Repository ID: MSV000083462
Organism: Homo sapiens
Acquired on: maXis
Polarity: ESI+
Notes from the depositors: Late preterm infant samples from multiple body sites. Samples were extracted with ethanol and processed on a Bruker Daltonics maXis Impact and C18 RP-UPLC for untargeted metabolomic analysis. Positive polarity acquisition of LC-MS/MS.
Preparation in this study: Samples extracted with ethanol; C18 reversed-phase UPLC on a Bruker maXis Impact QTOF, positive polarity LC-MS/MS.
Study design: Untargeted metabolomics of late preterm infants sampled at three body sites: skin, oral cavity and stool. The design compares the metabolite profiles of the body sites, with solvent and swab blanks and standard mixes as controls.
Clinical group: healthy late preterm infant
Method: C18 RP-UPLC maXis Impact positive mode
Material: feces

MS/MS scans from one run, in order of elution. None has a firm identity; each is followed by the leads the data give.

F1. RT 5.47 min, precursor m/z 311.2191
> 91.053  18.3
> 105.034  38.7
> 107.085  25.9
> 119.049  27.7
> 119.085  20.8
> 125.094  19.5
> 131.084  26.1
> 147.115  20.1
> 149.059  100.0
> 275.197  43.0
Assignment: Ion formula C18H31O4+; adduct and structure open. This scan alone may not settle the call. (p = 0.93).
Peak formulas, by exact mass: 91.053: C7H7+ | 105.034: C7H5O+ | 107.085: C8H11+ | 119.049: C8H7O+ | 119.085: C9H11+ | 149.059: C9H9O2+

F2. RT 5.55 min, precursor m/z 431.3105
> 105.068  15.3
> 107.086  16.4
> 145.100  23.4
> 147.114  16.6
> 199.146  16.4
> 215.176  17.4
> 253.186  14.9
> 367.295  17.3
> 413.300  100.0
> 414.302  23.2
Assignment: Ion formula C27H43O4+; adduct and structure open.

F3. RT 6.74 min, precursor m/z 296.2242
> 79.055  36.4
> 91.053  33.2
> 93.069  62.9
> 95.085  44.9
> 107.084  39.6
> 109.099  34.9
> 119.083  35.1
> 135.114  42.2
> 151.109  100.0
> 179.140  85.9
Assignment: Ion formula C17H30NO3+; adduct and structure open. Some main peaks are unassigned, so the spectrum may be mixed.

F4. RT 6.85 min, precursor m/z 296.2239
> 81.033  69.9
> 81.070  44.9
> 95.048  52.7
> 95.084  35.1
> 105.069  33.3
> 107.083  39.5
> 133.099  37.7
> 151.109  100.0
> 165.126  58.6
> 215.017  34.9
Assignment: Ion formula C17H30NO3+; adduct and structure open. This scan alone may not settle the call. (p = 0.90).
Peak formulas, by exact mass: 81.033: C5H5O+ | 81.070: C6H9+ | 95.048: C6H7O+ | 95.084: C7H11+ | 105.069: C8H9+ | 165.126: C11H17O+

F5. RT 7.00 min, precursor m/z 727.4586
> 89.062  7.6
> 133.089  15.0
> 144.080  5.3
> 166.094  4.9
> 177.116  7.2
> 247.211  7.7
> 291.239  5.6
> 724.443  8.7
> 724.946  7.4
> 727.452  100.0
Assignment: Tentative composition C37H68NaO12+. Another ion of the same compound would help confirm this.

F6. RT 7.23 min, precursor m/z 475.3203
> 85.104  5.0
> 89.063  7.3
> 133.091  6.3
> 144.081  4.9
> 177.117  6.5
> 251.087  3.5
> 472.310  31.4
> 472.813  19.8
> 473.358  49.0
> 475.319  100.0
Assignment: Tentative composition C27H43N2O5+. This spectrum alone may not be enough to confirm it.

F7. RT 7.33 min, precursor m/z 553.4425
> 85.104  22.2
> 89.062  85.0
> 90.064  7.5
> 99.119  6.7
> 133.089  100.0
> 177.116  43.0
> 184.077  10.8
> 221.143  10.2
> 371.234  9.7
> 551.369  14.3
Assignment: Tentative composition C28H61N2O8+. Another ion of the same compound would help confirm this. (p = 0.86).
Peak formulas, by exact mass: 184.077: C12H10NO+

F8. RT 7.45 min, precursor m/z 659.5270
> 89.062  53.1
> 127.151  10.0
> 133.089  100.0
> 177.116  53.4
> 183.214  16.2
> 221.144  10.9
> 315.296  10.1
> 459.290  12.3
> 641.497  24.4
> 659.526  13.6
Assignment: Tentative composition C39H72NaO6+. This spectrum alone may not be enough to confirm it. Some main peaks are unassigned, so the spectrum may be mixed.

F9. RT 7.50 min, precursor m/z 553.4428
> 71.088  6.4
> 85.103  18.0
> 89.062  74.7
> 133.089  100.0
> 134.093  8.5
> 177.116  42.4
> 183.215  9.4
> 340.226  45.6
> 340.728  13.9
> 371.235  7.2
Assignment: Tentative composition C28H61N2O8+. Another ion of the same compound would help confirm this. Some main peaks are unassigned, so the spectrum may be mixed.

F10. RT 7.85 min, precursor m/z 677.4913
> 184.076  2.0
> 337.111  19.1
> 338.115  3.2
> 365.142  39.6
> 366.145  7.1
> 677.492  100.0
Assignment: Tentative composition C38H70NaO8+. Another ion of the same compound would help confirm this.

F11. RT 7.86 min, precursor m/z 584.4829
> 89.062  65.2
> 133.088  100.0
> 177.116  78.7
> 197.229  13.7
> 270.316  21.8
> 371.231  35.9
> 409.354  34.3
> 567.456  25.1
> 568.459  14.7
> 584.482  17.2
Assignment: Tentative composition C34H66NO6+. This spectrum alone may not be enough to confirm it. (p = 0.56).
Peak formulas, by exact mass: 270.316: C18H40N+ | 567.456: C34H63O6+ loss of NH3 | 568.459: C33H62NO6+ loss of CH4 | 584.482: precursor

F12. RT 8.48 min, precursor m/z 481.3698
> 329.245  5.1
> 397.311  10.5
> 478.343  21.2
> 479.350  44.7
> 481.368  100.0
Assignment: Tentative composition C30H50NaO3+. Another ion of the same compound would help confirm this.

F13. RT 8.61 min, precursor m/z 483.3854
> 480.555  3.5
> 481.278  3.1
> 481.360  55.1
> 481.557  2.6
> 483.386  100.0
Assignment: Tentative composition C30H52NaO3+. This scan alone may not settle the call.

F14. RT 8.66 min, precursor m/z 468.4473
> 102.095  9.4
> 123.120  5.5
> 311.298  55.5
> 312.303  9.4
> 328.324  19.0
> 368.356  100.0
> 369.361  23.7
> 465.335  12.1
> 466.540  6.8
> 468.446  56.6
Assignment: Tentatively CCCCCCCCCCCCCCCCCC(=O)OCCN1C(C)(C)CC(O)CC1(C)C or a related isomer (C29H57NO3, [M+H]+). (p = 0.68).
Ranked candidates for C29H57NO3 [M+H]+: CCCCCCCCCCCCCCCCCC(=O)OCCN1C(C)(C)CC(O)CC1(C)C: 0.68 | none of these: 0.32
Peak formulas, by exact mass: 311.298: C20H39O2+ | 328.324: C20H42NO2+ | 368.356: C23H46NO2+ | 468.446: precursor

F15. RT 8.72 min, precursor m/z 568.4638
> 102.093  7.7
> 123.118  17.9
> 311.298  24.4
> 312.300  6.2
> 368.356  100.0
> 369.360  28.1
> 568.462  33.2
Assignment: Likely formula C33H61NO6 ([M+H]+, ion C33H62NO6+). (p = 0.88).
Ranked candidates for C33H61NO6 [M+H]+: CCCCCCCCCCCCCCCCCC(=O)OCCN1C(C)(C)CC(OC(=O)CCC(=O)O)CC1(C)C (in silico): 0.22 | none of these: 0.78
Peak formulas, by exact mass: 102.093: C5H12NO+ | 123.118: C9H15+ | 311.298: C20H39O2+ | 368.356: C23H46NO2+ | 568.462: precursor

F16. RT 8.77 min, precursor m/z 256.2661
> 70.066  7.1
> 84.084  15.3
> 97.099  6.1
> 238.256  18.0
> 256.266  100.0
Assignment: Likely formula C16H33NO ([M+H]+, ion C16H34NO+). (p = 0.82).
Ranked candidates for C16H33NO [M+H]+: 1-dodecyl-1-oxidopyrrolidin-1-ium, CCCCCCCCCCCC[N+]1([O-])CCCC1: 0.11 | none of these: 0.89
Peak formulas, by exact mass: 70.066: C4H8N+ | 238.256: C16H32N+ loss of H2O | 256.266: precursor

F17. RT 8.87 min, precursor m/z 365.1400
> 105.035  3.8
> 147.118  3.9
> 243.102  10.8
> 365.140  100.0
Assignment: Tentative composition C22H21O5+. May be an in-source fragment. (p = 0.61).
Peak formulas, by exact mass: 105.035: C7H5O+ | 147.118: C11H15+ | 243.102: C15H15O3+ | 365.140: precursor

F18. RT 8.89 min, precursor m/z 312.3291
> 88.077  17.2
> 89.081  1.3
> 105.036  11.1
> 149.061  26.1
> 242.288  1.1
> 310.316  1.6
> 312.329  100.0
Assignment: Ion formula C20H42NO+; adduct and structure open. This scan alone may not settle the call.

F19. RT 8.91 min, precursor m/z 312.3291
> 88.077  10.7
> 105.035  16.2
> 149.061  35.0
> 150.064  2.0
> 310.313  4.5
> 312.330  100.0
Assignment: Tentative composition C20H42NO+. This scan alone may not settle the call.

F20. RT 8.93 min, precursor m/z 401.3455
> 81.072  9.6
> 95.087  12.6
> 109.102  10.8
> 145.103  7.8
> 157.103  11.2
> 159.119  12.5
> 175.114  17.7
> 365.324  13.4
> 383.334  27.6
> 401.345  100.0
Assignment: Likely formula C27H44O2 ([M+H]+, ion C27H45O2+). Class: Steroids and steroid derivatives. This scan alone may not settle the call. (p = 0.75).
Ranked candidates for C27H44O2 [M+H]+: 7-Oxocholesterol, CC(C)CCCC(C)C1CCC2C3C(=O)C=C4CC(O)CCC4(C)C3CCC12C: 0.29 | CC(C)CCCC(C)C1CC(O)C2C3CC=C4CC(=O)CCC4(C)C3CCC12C: 0.07 | CC(C)CCCC(C)C1CCC2C3C(=O)C=C4CCCC(O)C4(C)C3CCC12C: 0.05 | CC(C)CCCC(C)C1CCC2C3CC=C4CC(O)CC(=O)C4(C)C3CCC12C: 0.04 | CC(C)CCCC(C)C1CCC2C3C(C=O)=C4CC(O)CCC4(C)C3CCC12C: 0.03 | none of these: 0.52
Peak formulas, by exact mass: 81.072: C6H9+ | 95.087: C7H11+ | 109.102: C8H13+ | 145.103: C11H13+ | 157.103: C12H13+ | 159.119: C12H15+ | 175.114: C12H15O+ | 365.324: C27H41+ loss of 2 H2O | 383.334: C27H43O+ loss of H2O | 401.345: precursor

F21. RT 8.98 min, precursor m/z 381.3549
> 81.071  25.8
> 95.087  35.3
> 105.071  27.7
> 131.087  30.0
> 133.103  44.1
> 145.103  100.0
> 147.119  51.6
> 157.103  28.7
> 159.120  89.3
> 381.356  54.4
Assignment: Likely formula C28H48O2 ([M+H-2H2O]+, ion C28H45+). (p = 0.72).
Peak formulas, by exact mass: 81.071: C6H9+ | 95.087: C7H11+ | 105.071: C8H9+ | 131.087: C10H11+ | 133.103: C10H13+ | 145.103: C11H13+ | 147.119: C11H15+ | 157.103: C12H13+ | 381.356: precursor

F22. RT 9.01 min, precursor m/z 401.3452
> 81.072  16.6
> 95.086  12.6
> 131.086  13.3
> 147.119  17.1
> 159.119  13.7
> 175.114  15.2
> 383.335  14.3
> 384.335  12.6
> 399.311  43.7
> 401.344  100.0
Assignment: Tentative composition C27H45O2+. Class: Steroids and steroid derivatives. (p = 0.84).
Ranked candidates for C27H44O2 [M+H]+: alfacalcidol, C=C1C(=CC=C2CCCC3(C)C2CCC3C(C)CCCC(C)C)CC(O)CC1O: 0.27 | 7-Oxocholesterol, CC(C)CCCC(C)C1CCC2C3C(=O)C=C4CC(O)CCC4(C)C3CCC12C: 0.11 | cholesta-5,7-dien-3beta,25-diol, CC(CCCC(C)(C)O)C1CCC2C3=CC=C4CC(O)CCC4(C)C3CCC21C: 0.04 | none of these: 0.58
Peak formulas, by exact mass: 81.072: C6H9+ | 95.086: C7H11+ | 131.086: C10H11+ | 159.119: C12H15+ | 175.114: C12H15O+ | 383.335: C27H43O+ loss of H2O | 401.344: precursor

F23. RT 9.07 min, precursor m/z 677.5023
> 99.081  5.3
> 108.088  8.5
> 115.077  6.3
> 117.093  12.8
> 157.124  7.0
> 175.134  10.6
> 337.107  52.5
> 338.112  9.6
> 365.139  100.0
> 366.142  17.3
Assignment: Tentative composition C37H70N2NaO7+. This scan alone may not settle the call.

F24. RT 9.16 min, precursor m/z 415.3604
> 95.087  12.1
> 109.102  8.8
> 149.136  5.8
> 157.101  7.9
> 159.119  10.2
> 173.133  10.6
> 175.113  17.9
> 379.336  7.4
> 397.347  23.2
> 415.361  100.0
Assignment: Tentative composition C28H47O2+. This scan alone may not settle the call. (p = 0.68).
Ranked candidates for C28H46O2 [M+H]+: CC(C)C(C)CCC(C)C1CCC2C3C(C=O)=C4CC(O)CCC4(C)C3CCC12C: 0.09 | CC(CCCC(C)(C)C)C1CCC2C3C(=O)C=C4CC(O)CCC4(C)C3CCC12C: 0.05 | 7-Ketocampesterol, CC(C)C(C)CCC(C)C1CCC2C3C(=O)C=C4CC(O)CCC4(C)C3CCC12C: 0.04 | none of these: 0.82
Peak formulas, by exact mass: 95.087: C7H11+ | 109.102: C8H13+ | 157.101: C12H13+ | 173.133: C13H17+ | 175.113: C12H15O+ | 379.336: C28H43+ loss of 2 H2O | 397.347: C28H45O+ loss of H2O | 415.361: precursor

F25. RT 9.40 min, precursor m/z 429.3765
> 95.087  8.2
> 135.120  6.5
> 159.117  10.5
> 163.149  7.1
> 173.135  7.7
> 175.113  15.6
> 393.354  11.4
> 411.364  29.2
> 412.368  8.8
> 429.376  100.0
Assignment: Tentatively CCC(CCC(C)C1CCC2C3C(=O)C=C4CC(O)CCC4(C)C3CCC12C)C(C)C or a related isomer (C29H48O2, [M+H]+). Class: Steroids and steroid derivatives. (p = 0.50).
Ranked candidates for C29H48O2 [M+H]+: CCC(CCC(C)C1CCC2C3C(=O)C=C4CC(O)CCC4(C)C3CCC12C)C(C)C: 0.24 | 6alpha-hydroxystigmast-4-en-3-one, CCC(CCC(C)C1CCC2C3CC(O)C4=CC(=O)CCC4(C)C3CCC12C)C(C)C: 0.10 | CCC(CCC(C)C1CCC2C3C(C=O)=C4CC(O)CCC4(C)C3CCC12C)C(C)C: 0.05 | none of these: 0.61
Peak formulas, by exact mass: 95.087: C7H11+ | 159.117: C12H15+ | 163.149: C12H19+ | 175.113: C12H15O+ | 393.354: C29H45+ loss of 2 H2O | 411.364: C29H47O+ loss of H2O | 429.376: precursor

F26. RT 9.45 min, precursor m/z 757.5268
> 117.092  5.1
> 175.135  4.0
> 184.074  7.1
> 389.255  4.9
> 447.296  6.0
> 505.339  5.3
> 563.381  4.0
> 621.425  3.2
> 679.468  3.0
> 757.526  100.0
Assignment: Tentative composition C42H75N2NaO6P+. Another ion of the same compound would help confirm this. (p = 0.86).
Peak formulas, by exact mass: 117.092: C6H13O2+ | 757.526: precursor

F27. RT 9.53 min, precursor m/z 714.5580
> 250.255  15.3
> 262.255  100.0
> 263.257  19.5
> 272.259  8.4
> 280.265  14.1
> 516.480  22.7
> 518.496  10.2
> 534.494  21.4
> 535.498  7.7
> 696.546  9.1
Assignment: Tentatively the lipid HexCer 34:2;O3 (C40H75NO9, [M+H]+). (p = 0.52).
Peak formulas, by exact mass: 250.255: C17H32N+ | 262.255: C18H32N+ | 272.259: C16H34NO2+ | 280.265: C18H34NO+ | 516.480: C34H62NO2+ | 518.496: C34H64NO2+ | 534.494: C34H64NO3+ | 696.546: C40H74NO8+ loss of H2O

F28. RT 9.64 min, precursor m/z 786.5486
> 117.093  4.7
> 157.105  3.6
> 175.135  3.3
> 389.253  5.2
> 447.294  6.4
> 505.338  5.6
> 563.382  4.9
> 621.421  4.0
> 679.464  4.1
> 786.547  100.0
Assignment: Tentative composition C44H78NNaO7P+. Another ion of the same compound would help confirm this. (p = 0.72).
Peak formulas, by exact mass: 117.093: C6H13O2+ | 786.547: precursor

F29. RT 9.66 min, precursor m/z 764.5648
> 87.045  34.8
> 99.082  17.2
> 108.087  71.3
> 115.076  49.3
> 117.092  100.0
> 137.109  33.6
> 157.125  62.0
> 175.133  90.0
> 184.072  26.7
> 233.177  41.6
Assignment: Tentatively the lipid PC O-36:6 (C44H78NO7P, [M+H]+). This scan alone may not settle the call. (p = 0.62).
Peak formulas, by exact mass: 87.045: C4H7O2+ | 99.082: C6H11O+ | 115.076: C6H11O2+ | 117.092: C6H13O2+ | 175.133: C9H19O3+ | 184.072: C5H15NO4P+

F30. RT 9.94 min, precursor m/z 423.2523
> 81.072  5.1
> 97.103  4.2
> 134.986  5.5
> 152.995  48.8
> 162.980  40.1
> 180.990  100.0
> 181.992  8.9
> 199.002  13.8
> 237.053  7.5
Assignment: Likely formula C20H39O7P ([M+H]+, ion C20H40O7P+). This scan alone may not settle the call. (p = 0.81).
Ranked candidates for C20H39O7P [M+H]+: dibutyl 2-dibutoxyphosphorylbutanedioate, CCCCOC(=O)CC(C(=O)OCCCC)P(=O)(OCCCC)OCCCC: 0.26 | (1,4-dioctoxy-1,4-dioxobutan-2-yl)phosphonic acid, CCCCCCCCOC(=O)CC(C(=O)OCCCCCCCC)P(=O)(O)O: 0.10 | none of these: 0.64
Peak formulas, by exact mass: 81.072: C6H9+ | 134.986: C3H4O4P+ | 152.995: C3H6O5P+ | 162.980: C4H4O5P+ | 180.990: C4H6O6P+ | 237.053: C8H14O6P+
